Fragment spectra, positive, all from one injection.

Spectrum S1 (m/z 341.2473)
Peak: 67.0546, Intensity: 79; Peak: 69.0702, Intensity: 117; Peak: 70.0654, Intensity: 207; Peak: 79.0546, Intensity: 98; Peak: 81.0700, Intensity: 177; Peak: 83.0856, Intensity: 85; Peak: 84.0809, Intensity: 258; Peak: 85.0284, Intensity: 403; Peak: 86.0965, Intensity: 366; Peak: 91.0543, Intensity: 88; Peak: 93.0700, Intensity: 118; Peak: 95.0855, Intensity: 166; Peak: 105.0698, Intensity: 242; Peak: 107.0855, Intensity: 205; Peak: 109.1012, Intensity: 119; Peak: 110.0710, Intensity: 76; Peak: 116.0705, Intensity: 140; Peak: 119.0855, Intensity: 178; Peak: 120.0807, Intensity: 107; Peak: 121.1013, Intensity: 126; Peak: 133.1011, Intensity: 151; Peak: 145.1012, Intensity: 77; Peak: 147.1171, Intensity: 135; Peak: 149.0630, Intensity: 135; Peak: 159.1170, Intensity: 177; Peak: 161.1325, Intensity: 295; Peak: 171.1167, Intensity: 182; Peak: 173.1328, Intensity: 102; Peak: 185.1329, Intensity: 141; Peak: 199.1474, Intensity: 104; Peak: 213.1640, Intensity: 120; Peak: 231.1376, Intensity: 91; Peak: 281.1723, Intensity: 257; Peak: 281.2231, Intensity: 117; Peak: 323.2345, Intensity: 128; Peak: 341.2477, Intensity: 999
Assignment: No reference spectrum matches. No confident formula. By mass alone: 161.1325 C12H17+, 105.0698 C8H9+, 86.0965 C5H12N+, 85.0284 C4H5O2+, 84.0809 C5H10N+. Commonly read as 86.0965 (leucine or isoleucine immonium), 84.0809 (lysine or pipecolate immonium), though other structures fit. RT 4.6 min.

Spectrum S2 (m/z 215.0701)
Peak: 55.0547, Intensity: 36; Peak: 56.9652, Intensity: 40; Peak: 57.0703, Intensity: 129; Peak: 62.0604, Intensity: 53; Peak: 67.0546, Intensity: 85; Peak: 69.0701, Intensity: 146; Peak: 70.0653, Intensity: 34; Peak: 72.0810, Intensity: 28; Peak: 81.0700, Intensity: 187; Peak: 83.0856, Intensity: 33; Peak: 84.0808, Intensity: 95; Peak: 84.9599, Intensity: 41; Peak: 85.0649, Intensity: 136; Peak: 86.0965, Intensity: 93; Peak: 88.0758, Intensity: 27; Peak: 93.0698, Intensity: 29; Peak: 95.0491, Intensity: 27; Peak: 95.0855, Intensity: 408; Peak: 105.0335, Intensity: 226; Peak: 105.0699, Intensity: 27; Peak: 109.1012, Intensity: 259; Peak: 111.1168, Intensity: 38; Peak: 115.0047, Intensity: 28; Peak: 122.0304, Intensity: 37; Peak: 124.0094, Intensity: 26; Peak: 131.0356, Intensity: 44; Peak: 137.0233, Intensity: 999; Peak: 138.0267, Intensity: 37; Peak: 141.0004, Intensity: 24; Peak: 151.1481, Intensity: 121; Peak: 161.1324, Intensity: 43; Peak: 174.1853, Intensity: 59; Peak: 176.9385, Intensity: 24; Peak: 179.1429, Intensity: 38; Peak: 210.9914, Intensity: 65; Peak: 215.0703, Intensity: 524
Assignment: Tentatively 2,4-Dihydroxybenzophenone, O=C(c1ccccc1)c1ccc(O)cc1O or a related isomer (C13H10O3, [M+H]+). RT 4.8 min.

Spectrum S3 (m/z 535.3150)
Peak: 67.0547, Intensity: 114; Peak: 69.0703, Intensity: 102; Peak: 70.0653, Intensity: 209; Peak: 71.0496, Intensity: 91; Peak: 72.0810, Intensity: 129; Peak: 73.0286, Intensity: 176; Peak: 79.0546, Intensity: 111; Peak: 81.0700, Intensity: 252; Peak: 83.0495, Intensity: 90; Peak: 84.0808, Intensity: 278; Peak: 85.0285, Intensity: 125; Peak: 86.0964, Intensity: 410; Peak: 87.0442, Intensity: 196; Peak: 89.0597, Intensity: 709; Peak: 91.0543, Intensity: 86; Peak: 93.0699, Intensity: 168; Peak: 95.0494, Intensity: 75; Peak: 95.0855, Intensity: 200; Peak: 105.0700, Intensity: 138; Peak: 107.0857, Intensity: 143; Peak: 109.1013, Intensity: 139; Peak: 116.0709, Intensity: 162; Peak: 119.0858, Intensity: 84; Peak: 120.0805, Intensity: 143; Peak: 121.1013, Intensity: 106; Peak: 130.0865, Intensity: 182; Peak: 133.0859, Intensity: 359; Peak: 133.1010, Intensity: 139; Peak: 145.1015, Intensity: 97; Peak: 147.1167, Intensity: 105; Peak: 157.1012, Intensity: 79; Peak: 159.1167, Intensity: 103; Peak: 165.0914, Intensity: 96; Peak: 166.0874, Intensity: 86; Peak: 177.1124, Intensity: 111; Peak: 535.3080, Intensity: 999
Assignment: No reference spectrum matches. No confident formula. By mass alone: 89.0597 C4H9O2+, 86.0964 C5H12N+, 84.0808 C5H10N+, 81.0700 C6H9+, 70.0653 C4H8N+. Commonly read as 89.0597 (polyethylene glycol unit), 86.0964 (leucine or isoleucine immonium), 84.0808 (lysine or pipecolate immonium), though other structures fit. RT 4.4 min.

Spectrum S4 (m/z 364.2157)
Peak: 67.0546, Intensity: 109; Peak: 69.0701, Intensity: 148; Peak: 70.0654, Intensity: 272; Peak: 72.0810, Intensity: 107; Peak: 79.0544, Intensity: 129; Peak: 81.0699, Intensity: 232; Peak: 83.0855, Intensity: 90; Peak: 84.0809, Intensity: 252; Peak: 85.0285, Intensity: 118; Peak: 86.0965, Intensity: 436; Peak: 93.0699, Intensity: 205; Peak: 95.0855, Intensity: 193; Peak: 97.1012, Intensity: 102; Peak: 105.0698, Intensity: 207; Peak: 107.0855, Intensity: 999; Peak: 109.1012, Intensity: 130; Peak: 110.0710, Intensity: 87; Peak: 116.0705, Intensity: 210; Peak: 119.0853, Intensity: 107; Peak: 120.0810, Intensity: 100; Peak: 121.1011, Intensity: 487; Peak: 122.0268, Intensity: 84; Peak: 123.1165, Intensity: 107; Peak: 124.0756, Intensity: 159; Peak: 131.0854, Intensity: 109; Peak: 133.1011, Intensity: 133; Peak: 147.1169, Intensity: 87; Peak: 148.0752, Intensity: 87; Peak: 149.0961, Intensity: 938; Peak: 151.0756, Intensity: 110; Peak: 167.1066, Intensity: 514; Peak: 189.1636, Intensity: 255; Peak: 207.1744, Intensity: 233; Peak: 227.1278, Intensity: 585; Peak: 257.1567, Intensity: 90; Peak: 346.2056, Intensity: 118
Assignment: Ion C17H34NO5S+, likely [M+H]+ of C17H33NO5S; structure open. Class: Carboxylic acids and derivatives. This scan alone may not settle the call. RT 4.2 min.

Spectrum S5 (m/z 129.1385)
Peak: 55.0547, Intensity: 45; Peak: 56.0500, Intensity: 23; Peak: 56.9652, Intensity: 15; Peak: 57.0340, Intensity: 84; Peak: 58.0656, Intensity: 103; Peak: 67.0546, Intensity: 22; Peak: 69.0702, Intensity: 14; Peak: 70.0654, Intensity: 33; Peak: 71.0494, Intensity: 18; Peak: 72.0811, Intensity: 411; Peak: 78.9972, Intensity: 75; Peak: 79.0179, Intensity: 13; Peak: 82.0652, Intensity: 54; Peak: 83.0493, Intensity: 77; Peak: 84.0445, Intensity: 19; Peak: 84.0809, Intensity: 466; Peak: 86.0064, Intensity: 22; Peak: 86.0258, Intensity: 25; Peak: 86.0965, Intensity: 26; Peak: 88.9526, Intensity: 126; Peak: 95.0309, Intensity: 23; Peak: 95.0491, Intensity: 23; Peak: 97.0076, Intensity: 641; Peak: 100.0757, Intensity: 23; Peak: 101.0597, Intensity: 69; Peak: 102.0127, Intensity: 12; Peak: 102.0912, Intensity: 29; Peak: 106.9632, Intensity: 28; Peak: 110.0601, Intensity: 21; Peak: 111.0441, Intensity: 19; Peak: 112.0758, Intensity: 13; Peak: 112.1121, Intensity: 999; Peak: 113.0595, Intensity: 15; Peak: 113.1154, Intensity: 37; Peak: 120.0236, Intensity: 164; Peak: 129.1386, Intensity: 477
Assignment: Ion C7H17N2+, likely [M+H]+ of C7H16N2; structure open. RT 4.8 min.
Chance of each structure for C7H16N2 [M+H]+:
  1,5-diazonane, C1CCNCCCNC1 10%
  none of these 90%

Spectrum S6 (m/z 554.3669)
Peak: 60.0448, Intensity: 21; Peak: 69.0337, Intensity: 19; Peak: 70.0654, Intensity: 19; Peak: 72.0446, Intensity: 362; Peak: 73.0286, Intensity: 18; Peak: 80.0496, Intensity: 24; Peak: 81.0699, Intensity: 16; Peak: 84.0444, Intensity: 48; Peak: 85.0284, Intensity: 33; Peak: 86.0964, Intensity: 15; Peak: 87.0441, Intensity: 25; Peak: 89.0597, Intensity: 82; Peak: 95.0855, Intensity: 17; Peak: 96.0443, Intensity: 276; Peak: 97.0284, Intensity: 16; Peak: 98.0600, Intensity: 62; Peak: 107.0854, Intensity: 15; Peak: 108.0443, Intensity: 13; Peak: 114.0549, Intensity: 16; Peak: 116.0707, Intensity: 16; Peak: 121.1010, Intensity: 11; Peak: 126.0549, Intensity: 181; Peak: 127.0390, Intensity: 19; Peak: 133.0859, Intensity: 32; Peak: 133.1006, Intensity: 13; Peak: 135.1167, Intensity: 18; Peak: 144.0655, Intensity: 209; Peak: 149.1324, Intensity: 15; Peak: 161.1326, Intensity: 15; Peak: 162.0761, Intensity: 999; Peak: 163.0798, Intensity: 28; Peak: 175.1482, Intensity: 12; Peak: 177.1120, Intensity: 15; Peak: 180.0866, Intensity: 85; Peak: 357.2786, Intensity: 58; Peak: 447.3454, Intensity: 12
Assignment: Ion C30H52NO8+, likely [M+H]+ of C30H51NO8; structure open. RT 4.2 min.

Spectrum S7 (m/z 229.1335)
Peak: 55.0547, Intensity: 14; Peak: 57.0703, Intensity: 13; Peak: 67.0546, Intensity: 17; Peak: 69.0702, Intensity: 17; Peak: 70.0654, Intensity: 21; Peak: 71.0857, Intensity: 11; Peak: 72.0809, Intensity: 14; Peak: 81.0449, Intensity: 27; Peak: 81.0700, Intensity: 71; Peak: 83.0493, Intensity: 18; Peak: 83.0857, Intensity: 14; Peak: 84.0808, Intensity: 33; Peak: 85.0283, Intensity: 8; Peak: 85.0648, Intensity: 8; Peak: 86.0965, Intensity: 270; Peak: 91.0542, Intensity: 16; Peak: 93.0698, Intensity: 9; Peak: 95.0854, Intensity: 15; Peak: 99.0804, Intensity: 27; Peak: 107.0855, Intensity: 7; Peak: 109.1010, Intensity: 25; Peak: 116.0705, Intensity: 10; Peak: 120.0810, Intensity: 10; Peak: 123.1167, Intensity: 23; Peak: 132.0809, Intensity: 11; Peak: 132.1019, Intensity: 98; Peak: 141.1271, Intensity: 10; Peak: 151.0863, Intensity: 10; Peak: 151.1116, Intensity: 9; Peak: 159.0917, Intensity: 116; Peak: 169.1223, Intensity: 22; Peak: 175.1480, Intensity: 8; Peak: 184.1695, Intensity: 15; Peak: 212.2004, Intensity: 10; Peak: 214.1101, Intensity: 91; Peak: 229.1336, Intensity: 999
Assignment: Ion formula probably C14H17N2O+. Possibly formed in the source. RT 4.3 min.

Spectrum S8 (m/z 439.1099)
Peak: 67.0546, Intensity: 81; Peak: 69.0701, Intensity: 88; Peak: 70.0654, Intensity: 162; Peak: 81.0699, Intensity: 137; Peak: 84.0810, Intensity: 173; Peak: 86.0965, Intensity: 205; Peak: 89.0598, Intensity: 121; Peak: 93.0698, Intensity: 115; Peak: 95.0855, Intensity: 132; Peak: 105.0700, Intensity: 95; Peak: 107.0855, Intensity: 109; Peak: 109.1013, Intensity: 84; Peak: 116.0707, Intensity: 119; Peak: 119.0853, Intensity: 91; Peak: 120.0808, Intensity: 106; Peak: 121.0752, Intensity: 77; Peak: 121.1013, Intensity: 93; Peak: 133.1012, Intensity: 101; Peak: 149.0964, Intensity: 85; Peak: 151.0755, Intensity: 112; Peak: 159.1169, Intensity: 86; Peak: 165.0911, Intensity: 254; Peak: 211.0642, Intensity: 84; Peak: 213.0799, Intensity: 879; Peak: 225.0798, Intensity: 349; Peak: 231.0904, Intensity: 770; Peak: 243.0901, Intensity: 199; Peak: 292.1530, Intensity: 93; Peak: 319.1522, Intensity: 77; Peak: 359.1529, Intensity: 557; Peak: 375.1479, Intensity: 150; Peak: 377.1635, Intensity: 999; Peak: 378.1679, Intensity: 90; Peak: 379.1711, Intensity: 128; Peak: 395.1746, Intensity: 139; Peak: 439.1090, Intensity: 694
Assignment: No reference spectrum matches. No confident formula. Precursor loses SO3 to 359.1529. By mass alone: 95.0855 C7H11+, 86.0965 C5H12N+, 84.0810 C5H10N+, 81.0699 C6H9+, 70.0654 C4H8N+. Commonly read as 86.0965 (leucine or isoleucine immonium), 84.0810 (lysine or pipecolate immonium), 70.0654 (proline immonium), though other structures fit. RT 4.3 min.

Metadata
Sample origin: Homo sapiens
MS platform: Q Exactive
Study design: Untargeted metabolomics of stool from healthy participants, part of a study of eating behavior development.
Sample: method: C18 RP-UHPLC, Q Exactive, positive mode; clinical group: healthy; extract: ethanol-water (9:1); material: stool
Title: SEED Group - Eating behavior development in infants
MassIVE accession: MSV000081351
